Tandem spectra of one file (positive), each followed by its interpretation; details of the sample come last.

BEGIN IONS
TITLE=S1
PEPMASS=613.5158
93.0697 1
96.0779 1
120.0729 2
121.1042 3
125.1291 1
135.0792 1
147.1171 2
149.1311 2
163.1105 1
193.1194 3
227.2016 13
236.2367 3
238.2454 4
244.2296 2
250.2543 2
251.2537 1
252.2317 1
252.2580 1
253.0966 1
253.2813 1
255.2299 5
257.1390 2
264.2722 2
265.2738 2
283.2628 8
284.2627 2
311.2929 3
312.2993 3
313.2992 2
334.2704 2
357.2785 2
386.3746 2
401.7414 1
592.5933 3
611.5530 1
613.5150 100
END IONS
Small ions: 149.1311 C11H17+, 147.1171 C11H15+, 93.0697 C7H9+. No formula scored well. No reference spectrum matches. It comes off at 537 s.

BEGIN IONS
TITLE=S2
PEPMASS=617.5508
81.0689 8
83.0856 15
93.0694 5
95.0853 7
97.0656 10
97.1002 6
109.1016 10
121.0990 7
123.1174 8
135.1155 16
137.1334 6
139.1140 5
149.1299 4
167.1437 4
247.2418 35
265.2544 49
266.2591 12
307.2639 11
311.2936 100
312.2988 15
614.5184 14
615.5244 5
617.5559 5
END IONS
Assigned ions: 311.2936 C20H39O2+, 247.2418 C18H31+, 135.1155 C10H15+, 109.1016 C8H13+, 83.0856 C6H11+, 81.0689 C6H9+. Best ion formula, uncertain: C40H73O4+. (p = 0.53). It comes off at 544 s.

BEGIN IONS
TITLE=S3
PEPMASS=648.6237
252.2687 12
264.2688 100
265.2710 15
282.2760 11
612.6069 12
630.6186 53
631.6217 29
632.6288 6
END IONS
Fragment formulas: 630.6186 C42H80NO2+, 264.2688 C18H34N+. A weak lead: Cer 42:2;O2, C42H81NO3, [M+H]+. (p = 0.59). It comes off at 570 s.

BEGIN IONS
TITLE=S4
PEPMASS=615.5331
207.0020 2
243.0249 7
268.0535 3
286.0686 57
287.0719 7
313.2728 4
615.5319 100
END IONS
The ion is C38H72NaO4+. This ion alone may not settle the call. It comes off at 603 s.

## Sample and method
Organism: Homo sapiens
Acquired on: maXis
Preparation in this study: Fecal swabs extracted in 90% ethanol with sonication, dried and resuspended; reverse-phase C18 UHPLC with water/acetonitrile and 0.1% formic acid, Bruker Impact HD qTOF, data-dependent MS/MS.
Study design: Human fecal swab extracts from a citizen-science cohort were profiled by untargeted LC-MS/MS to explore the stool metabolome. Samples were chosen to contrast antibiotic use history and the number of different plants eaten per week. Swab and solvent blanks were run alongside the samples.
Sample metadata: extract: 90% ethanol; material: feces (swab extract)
Project: AMG 500 09202016
Keywords: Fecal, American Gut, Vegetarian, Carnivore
